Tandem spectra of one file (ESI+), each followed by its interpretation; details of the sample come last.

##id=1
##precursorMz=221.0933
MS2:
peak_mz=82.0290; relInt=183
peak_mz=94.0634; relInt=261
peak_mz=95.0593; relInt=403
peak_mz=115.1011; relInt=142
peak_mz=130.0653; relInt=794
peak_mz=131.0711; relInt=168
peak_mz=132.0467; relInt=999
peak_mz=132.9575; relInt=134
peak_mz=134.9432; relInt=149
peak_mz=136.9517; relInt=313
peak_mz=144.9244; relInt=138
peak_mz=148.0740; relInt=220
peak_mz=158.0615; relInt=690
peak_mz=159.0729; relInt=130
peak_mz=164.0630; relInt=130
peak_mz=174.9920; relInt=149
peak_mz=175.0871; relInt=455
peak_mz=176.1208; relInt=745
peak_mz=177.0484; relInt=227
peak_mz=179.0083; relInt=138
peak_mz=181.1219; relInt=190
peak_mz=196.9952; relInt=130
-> Tentative composition C11H13N2O3+. This scan alone may not settle the call. Much of the strong signal is not assigned to this ion. Observed at 1.4 min.

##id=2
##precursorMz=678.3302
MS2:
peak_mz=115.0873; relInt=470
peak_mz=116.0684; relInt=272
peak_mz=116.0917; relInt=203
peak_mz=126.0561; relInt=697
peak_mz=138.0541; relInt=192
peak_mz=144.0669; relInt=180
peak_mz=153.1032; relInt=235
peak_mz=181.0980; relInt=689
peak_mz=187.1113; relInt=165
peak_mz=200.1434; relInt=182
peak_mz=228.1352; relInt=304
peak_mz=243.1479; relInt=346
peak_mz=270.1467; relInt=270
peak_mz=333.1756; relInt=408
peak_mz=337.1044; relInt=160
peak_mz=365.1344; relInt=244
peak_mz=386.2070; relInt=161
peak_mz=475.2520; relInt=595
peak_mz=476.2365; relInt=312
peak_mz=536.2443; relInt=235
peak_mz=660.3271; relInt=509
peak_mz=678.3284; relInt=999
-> Neutral losses: C8H13NO5 to 475.2520. Small ions: 153.1032 C8H13N2O+, 115.0873 C5H11N2O+. Observed at 2.4 min.

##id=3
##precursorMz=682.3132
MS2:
peak_mz=84.0451; relInt=438; id=C4H6NO+
peak_mz=86.0968; relInt=226; id=C5H12N+
peak_mz=115.0867; relInt=309; id=C5H11N2O+
peak_mz=126.0548; relInt=713; id=C6H8NO2+
peak_mz=138.0572; relInt=247
peak_mz=144.0682; relInt=327; id=C9H8N2+•
peak_mz=155.1171; relInt=247
peak_mz=183.1104; relInt=275
peak_mz=187.1088; relInt=241; id=C8H15N2O3+
peak_mz=200.1415; relInt=999
peak_mz=204.0898; relInt=507; id=C11H12N2O2+•
peak_mz=228.1354; relInt=724; id=C10H18N3O3+
peak_mz=316.1511; relInt=307; id=C13H22N3O6+
peak_mz=333.1777; relInt=849; id=C13H25N4O6+
peak_mz=334.1784; relInt=309
peak_mz=365.1423; relInt=271
peak_mz=431.2195; relInt=320
peak_mz=476.2367; relInt=490
peak_mz=536.2631; relInt=915; id=C26H38N3O9+
peak_mz=537.2596; relInt=408; id=C25H37N4O9+
peak_mz=661.3045; relInt=221
peak_mz=679.3047; relInt=301
-> C27H48N5O15+; most likely C27H47N5O15 as [M+H]+. No structure assigned. Observed at 2.4 min.

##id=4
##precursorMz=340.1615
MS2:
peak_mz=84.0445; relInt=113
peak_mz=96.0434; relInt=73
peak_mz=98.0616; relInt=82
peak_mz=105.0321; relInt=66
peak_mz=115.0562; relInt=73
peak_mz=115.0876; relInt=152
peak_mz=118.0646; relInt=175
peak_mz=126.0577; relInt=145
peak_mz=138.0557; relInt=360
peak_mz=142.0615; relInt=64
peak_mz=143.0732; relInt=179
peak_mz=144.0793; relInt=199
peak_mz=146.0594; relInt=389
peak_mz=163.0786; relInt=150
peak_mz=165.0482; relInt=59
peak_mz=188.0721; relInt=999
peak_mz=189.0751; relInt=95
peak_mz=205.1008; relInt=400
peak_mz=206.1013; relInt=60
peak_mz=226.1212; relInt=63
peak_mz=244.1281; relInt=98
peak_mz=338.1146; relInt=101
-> Small ions: 142.0615 C5H8N3O2+, 138.0557 C7H8NO2+, 115.0876 C5H11N2O+, 84.0445 C4H6NO+. Observed at 2.5 min.

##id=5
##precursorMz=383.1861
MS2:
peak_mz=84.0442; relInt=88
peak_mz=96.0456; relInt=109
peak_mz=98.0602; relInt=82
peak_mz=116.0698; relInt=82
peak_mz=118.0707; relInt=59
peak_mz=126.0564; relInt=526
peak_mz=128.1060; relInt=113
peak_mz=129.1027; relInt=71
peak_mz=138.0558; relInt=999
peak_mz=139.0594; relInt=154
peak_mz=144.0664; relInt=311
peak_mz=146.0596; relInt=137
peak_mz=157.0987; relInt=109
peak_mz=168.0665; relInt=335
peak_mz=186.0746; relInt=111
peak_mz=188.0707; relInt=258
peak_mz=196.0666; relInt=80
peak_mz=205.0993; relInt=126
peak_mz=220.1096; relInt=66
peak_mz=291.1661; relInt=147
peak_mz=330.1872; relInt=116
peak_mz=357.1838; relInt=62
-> Small ions: 168.0665 C8H10NO3+, 144.0664 C6H10NO3+, 138.0558 C7H8NO2+, 129.1027 C6H13N2O+, 98.0602 C5H8NO+, 84.0442 C4H6NO+. Observed at 2.5 min.

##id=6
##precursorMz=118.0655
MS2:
peak_mz=77.9972; relInt=10
peak_mz=85.0233; relInt=8
peak_mz=89.0412; relInt=9
peak_mz=91.0546; relInt=91; id=C7H7+
peak_mz=92.0624; relInt=5
peak_mz=95.0268; relInt=6
peak_mz=100.0747; relInt=11
peak_mz=101.0601; relInt=8
peak_mz=108.0423; relInt=8
peak_mz=114.0474; relInt=7
peak_mz=115.0540; relInt=11
peak_mz=118.0650; relInt=999; id=C8H8N+ precursor
-> The ion is C8H8N+. This scan alone may not settle the call. Observed at 2.5 min.

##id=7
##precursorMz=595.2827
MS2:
peak_mz=84.0439; relInt=199; id=C4H6NO+
peak_mz=116.0724; relInt=66
peak_mz=126.0554; relInt=488; id=C6H8NO2+
peak_mz=136.0768; relInt=66; id=C8H10NO+
peak_mz=138.0550; relInt=165; id=C7H8NO2+
peak_mz=141.1021; relInt=80; id=C7H13N2O+
peak_mz=166.0860; relInt=171; id=C9H12NO2+
peak_mz=168.0664; relInt=81; id=C8H10NO3+
peak_mz=186.0751; relInt=131; id=C6H10N4O3+•
peak_mz=187.1075; relInt=146; id=C8H15N2O3+
peak_mz=200.1417; relInt=61
peak_mz=204.0886; relInt=441
peak_mz=212.0918; relInt=267; id=C10H14NO4+
peak_mz=229.1188; relInt=144; id=C10H17N2O4+
peak_mz=246.1468; relInt=999
peak_mz=247.1504; relInt=139
peak_mz=279.1370; relInt=128; id=C17H17N3O+•
peak_mz=288.1569; relInt=75; id=C12H22N3O5+
peak_mz=431.2164; relInt=77
peak_mz=449.2268; relInt=650
peak_mz=450.2291; relInt=94
peak_mz=491.2369; relInt=75; id=C20H35N4O10+
-> C24H43N4O13+; most likely C24H42N4O13 as [M+H]+. No structure assigned. Observed at 2.5 min.

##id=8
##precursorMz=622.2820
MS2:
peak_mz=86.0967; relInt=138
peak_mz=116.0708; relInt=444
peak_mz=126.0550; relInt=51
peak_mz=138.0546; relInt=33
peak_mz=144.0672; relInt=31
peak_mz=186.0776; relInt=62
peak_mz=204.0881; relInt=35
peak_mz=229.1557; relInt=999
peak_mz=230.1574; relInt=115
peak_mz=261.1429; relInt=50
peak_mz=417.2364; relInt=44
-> Small ions: 116.0708 C5H10NO2+, 86.0967 C5H12N+. Observed at 2.6 min.

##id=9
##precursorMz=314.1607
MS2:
peak_mz=79.0525; relInt=93
peak_mz=84.0805; relInt=73; id=C5H10N+
peak_mz=85.0280; relInt=596; id=C4H5O2+
peak_mz=105.0335; relInt=140; id=C7H5O+
peak_mz=107.0493; relInt=126; id=C7H7O+
peak_mz=116.0723; relInt=111
peak_mz=120.0806; relInt=73; id=C8H10N+
peak_mz=128.0706; relInt=57; id=C6H10NO2+
peak_mz=135.0444; relInt=67; id=C8H7O2+
peak_mz=145.0749; relInt=92
peak_mz=149.0611; relInt=662; id=C9H9O2+
peak_mz=153.0558; relInt=138; id=C8H9O3+
peak_mz=209.0810; relInt=216; id=C11H13O4+
peak_mz=213.1245; relInt=83
peak_mz=215.1367; relInt=57
peak_mz=248.1309; relInt=79
peak_mz=255.0868; relInt=176; id=C12H15O6+
peak_mz=276.1248; relInt=120
peak_mz=294.1335; relInt=251
peak_mz=295.1396; relInt=88
peak_mz=312.1930; relInt=186
peak_mz=314.1621; relInt=999; id=C15H24NO6+ precursor
-> Tentative composition C15H24NO6+. Observed at 2.6 min.

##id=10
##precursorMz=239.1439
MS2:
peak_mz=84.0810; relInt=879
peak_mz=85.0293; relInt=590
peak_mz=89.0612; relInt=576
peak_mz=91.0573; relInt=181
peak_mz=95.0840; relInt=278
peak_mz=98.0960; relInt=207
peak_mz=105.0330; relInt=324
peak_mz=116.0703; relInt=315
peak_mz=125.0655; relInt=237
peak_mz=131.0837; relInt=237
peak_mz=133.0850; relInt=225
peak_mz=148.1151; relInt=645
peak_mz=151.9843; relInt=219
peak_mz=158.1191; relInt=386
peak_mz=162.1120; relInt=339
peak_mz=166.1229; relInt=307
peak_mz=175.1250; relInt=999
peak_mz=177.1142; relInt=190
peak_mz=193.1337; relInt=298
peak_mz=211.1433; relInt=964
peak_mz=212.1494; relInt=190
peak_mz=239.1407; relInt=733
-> No confident match or formula. Observed at 2.6 min.

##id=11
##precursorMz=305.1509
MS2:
peak_mz=83.0594; relInt=37
peak_mz=84.0454; relInt=23; id=C4H6NO+
peak_mz=86.0951; relInt=22
peak_mz=91.0535; relInt=25; id=C7H7+
peak_mz=93.0694; relInt=45; id=C7H9+
peak_mz=103.0531; relInt=44
peak_mz=110.0704; relInt=50
peak_mz=116.0703; relInt=35; id=C5H10NO2+
peak_mz=116.1077; relInt=34; id=C6H14NO+
peak_mz=120.0824; relInt=29
peak_mz=121.0650; relInt=410; id=C8H9O+
peak_mz=122.0287; relInt=39
peak_mz=125.0707; relInt=47; id=C6H9N2O+
peak_mz=156.0758; relInt=28
peak_mz=158.1186; relInt=73; id=C8H16NO2+
peak_mz=185.0924; relInt=320; id=C8H13N2O3+
peak_mz=186.0880; relInt=31
peak_mz=243.0712; relInt=22
peak_mz=286.1910; relInt=25
peak_mz=303.1444; relInt=22
peak_mz=303.2103; relInt=22
peak_mz=305.1507; relInt=999; id=C16H21N2O4+ precursor
-> C16H21N2O4+; most likely C16H20N2O4 as [M+H]+. No structure assigned. Observed at 2.6 min.

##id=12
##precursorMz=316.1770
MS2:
peak_mz=81.0702; relInt=90; id=C6H9+
peak_mz=85.0283; relInt=372; id=C4H5O2+
peak_mz=85.0644; relInt=196; id=C5H9O+
peak_mz=86.0965; relInt=87; id=C5H12N+
peak_mz=99.0442; relInt=164; id=C5H7O2+
peak_mz=102.0918; relInt=127; id=C5H12NO+
peak_mz=105.0325; relInt=252
peak_mz=115.0383; relInt=82; id=C5H7O3+
peak_mz=116.0700; relInt=158; id=C5H10NO2+
peak_mz=137.0595; relInt=158; id=C8H9O2+
peak_mz=144.0662; relInt=108; id=C6H10NO3+
peak_mz=149.0597; relInt=999; id=C9H9O2+
peak_mz=150.0623; relInt=107
peak_mz=155.0703; relInt=87; id=C8H11O3+
peak_mz=159.0677; relInt=336; id=C10H9NO+•
peak_mz=176.0930; relInt=339; id=C7H14NO4+
peak_mz=216.1241; relInt=966; id=C10H18NO4+
peak_mz=217.1252; relInt=90
peak_mz=239.0917; relInt=127; id=C12H15O5+
peak_mz=257.1081; relInt=69
peak_mz=314.1651; relInt=94
peak_mz=316.1773; relInt=570; id=C15H26NO6+ precursor
-> Tentative composition C15H26NO6+. The call may need more than this one scan. Observed at 2.6 min.

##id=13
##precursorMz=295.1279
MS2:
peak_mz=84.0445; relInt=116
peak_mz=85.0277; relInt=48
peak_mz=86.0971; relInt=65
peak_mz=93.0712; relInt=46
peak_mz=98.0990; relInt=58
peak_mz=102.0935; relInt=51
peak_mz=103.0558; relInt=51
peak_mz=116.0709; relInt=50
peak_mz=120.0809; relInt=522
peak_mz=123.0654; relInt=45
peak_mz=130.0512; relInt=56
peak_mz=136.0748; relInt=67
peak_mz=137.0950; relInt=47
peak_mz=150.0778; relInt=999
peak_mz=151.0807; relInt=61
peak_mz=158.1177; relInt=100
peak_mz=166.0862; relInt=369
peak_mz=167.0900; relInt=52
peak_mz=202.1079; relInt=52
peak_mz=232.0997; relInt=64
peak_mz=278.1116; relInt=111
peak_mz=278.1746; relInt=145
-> Small ions: 150.0778 C6H8N5+, 120.0809 C8H10N+, 116.0709 C5H10NO2+, 86.0971 C5H12N+, 84.0445 C4H6NO+. Often a marker: 120.0809 (phenylalanine immonium); isomers are possible. Observed at 2.7 min.

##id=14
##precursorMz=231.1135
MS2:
peak_mz=86.0607; relInt=89; id=C4H8NO+
peak_mz=87.0416; relInt=58
peak_mz=117.0553; relInt=80
peak_mz=130.0663; relInt=211; id=C9H8N+
peak_mz=143.0746; relInt=353
peak_mz=144.0803; relInt=107
peak_mz=146.0612; relInt=107; id=C9H8NO+
peak_mz=154.0652; relInt=79; id=C11H8N+
peak_mz=156.0810; relInt=105; id=C11H10N+
peak_mz=158.0972; relInt=999; id=C11H12N+
peak_mz=159.1039; relInt=63
peak_mz=167.0755; relInt=70
peak_mz=168.0825; relInt=140
peak_mz=170.0651; relInt=63
peak_mz=173.0654; relInt=65
peak_mz=186.1478; relInt=92
peak_mz=188.0700; relInt=157
peak_mz=212.1663; relInt=160
peak_mz=214.0905; relInt=372
peak_mz=214.1438; relInt=108
peak_mz=215.0823; relInt=80; id=C12H11N2O2+
peak_mz=231.1148; relInt=173; id=C13H15N2O2+ precursor
-> [M+H]+ of C13H14N2O2; best candidate, uncertain: Tetrahydroharman-3-carboxylic acid, CC1NC(C(=O)O)Cc2c1[nH]c1ccccc21. The call may need more than this one scan. Observed at 2.8 min.
Ranked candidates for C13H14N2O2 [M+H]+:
Tetrahydroharman-3-carboxylic acid, CC1NC(C(=O)O)Cc2c1[nH]c1ccccc21 (0.59)
none of these (0.41)

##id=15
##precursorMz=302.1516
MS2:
peak_mz=81.0694; relInt=38
peak_mz=86.0958; relInt=56; id=C5H12N+
peak_mz=114.0539; relInt=140
peak_mz=115.0533; relInt=63
peak_mz=116.0715; relInt=213; id=C5H10NO2+
peak_mz=116.1069; relInt=37
peak_mz=117.0560; relInt=100
peak_mz=130.0636; relInt=198
peak_mz=132.0810; relInt=610; id=C9H10N+
peak_mz=138.0572; relInt=63
peak_mz=142.0658; relInt=86; id=C10H8N+
peak_mz=144.0815; relInt=89; id=C10H10N+
peak_mz=156.1430; relInt=36
peak_mz=158.1161; relInt=113
peak_mz=159.0922; relInt=999; id=C10H11N2+
peak_mz=160.0939; relInt=66
peak_mz=170.0619; relInt=221
peak_mz=171.0773; relInt=98; id=C7H11N2O3+
peak_mz=174.1498; relInt=57
peak_mz=285.1256; relInt=495
peak_mz=286.1289; relInt=178
peak_mz=302.1538; relInt=111; id=C16H20N3O3+ precursor
-> Likely trp-pro, NC(Cc1c[nH]c2ccccc12)C(=O)N1CCCC1C(=O)O or a close isomer (C16H19N3O3, [M+H]+). This scan alone may not settle the call. Observed at 2.8 min.
Ranked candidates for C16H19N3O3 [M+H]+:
trp-pro, NC(Cc1c[nH]c2ccccc12)C(=O)N1CCCC1C(=O)O (0.79)
none of these (0.21)

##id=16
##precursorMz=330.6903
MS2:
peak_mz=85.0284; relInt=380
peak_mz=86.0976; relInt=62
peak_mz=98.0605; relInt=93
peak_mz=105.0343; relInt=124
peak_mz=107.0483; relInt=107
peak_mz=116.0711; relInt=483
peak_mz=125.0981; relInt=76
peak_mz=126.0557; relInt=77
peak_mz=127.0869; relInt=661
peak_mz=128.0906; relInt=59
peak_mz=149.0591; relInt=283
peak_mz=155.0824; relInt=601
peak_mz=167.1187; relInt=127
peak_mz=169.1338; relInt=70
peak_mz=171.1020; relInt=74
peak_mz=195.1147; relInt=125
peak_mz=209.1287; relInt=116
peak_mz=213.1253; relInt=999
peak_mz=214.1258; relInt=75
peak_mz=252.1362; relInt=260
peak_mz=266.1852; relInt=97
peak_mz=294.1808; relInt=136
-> Small ions: 127.0869 C6H11N2O+, 126.0557 C6H8NO2+, 116.0711 C5H10NO2+, 98.0605 C5H8NO+, 85.0284 C4H5O2+. Observed at 2.8 min.

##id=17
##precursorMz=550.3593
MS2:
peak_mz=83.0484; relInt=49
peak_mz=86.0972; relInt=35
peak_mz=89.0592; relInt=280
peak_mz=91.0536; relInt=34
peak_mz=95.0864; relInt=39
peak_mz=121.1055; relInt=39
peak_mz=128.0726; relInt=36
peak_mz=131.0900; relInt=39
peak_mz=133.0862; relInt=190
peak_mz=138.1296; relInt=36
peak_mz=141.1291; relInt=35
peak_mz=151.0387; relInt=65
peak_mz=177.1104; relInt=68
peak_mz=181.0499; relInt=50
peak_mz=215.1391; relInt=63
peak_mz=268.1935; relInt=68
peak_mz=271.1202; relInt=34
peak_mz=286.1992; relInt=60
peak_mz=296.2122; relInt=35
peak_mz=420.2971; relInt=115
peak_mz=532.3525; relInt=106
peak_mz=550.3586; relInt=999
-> Small ions: 133.0862 C6H13O3+, 95.0864 C7H11+, 86.0972 C5H12N+. Often a marker: 133.0862 (polyethylene glycol unit); isomers are possible. Observed at 2.8 min.

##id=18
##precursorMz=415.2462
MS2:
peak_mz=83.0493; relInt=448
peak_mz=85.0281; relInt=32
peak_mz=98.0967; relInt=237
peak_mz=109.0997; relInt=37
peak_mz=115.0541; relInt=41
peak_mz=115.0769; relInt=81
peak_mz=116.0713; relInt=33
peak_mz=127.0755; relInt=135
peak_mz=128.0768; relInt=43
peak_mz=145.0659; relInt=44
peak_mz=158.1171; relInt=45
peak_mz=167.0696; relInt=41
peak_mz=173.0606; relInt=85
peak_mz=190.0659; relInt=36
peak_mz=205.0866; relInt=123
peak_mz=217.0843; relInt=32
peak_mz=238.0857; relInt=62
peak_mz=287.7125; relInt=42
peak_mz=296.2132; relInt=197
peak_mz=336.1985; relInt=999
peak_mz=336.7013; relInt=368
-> Small ions: 98.0967 C6H12N+, 83.0493 C5H7O+. Observed at 2.9 min.

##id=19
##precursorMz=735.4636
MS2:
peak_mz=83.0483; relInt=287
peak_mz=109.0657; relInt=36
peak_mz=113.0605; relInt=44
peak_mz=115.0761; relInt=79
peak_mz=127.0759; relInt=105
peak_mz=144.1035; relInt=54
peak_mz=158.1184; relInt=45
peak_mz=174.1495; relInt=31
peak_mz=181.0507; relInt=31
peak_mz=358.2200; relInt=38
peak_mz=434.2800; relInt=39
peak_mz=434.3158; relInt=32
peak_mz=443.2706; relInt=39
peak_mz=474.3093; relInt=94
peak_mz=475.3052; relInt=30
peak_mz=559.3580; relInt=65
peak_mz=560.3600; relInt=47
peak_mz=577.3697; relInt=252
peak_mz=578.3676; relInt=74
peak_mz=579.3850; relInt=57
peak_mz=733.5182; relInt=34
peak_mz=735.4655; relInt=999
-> Small ions: 174.1495 C9H20NO2+, 158.1184 C8H16NO2+, 127.0759 C7H11O2+, 115.0761 C6H11O2+, 113.0605 C6H9O2+, 109.0657 C7H9O+. Observed at 3.1 min.

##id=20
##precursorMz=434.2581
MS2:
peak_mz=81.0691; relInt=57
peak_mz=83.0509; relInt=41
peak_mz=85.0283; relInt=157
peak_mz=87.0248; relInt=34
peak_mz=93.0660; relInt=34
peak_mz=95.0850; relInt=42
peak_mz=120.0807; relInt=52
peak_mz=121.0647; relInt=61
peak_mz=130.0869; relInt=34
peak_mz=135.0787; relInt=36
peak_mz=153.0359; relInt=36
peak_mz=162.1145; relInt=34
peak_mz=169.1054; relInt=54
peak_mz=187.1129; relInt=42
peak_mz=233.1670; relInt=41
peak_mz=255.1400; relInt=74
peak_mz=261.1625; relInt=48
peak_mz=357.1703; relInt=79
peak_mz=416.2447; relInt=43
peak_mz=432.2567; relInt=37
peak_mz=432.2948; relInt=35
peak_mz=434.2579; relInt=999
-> Small ions: 130.0869 C6H12NO2+, 120.0807 C8H10N+, 95.0850 C7H11+, 85.0283 C4H5O2+. Often a marker: 120.0807 (phenylalanine immonium); isomers are possible. Observed at 3.1 min.

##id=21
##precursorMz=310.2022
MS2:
peak_mz=79.0548; relInt=58; id=C6H7+
peak_mz=81.0697; relInt=98; id=C6H9+
peak_mz=85.0278; relInt=999; id=C4H5O2+
peak_mz=86.0326; relInt=44
peak_mz=93.0694; relInt=74; id=C7H9+
peak_mz=99.0445; relInt=57; id=C5H7O2+
peak_mz=103.0383; relInt=55; id=C4H7O3+
peak_mz=105.0705; relInt=122; id=C8H9+
peak_mz=121.1041; relInt=86
peak_mz=123.0453; relInt=37
peak_mz=125.0988; relInt=45
peak_mz=144.1003; relInt=74
peak_mz=147.0817; relInt=66; id=C10H11O+
peak_mz=149.0968; relInt=124; id=C10H13O+
peak_mz=157.0514; relInt=65
peak_mz=175.1105; relInt=40
peak_mz=208.1376; relInt=52
peak_mz=249.1136; relInt=120
peak_mz=250.1252; relInt=40
peak_mz=251.1298; relInt=122
peak_mz=308.1898; relInt=159
peak_mz=310.2036; relInt=766; id=C17H28NO4+ precursor
-> The ion is C17H28NO4+. This scan alone may not settle the call. Observed at 3.1 min.

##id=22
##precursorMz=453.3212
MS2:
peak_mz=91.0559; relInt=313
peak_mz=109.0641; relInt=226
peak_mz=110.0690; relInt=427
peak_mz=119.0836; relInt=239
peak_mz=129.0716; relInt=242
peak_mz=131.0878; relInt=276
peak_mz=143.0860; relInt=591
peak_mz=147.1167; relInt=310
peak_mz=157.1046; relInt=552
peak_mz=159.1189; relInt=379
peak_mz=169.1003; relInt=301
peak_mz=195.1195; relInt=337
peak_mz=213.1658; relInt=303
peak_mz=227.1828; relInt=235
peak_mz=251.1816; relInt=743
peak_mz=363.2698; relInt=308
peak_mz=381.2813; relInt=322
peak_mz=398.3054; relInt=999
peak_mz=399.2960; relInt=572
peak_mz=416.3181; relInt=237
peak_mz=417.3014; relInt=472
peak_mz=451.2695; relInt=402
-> Small ions: 147.1167 C11H15+, 143.0860 C11H11+. Observed at 3.3 min.

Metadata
Organism: Homo sapiens
Mass spectrometer: maXis
Material: stool
Clinical group: rotavirus vaccine non-responder
Treatment: antibiotic use: <1 month
Cesarean delivery: No
Extract: 90% ethanol
Data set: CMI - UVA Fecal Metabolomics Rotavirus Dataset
Tags: CMI, GNPS, Fecal, Metabolomics
Repository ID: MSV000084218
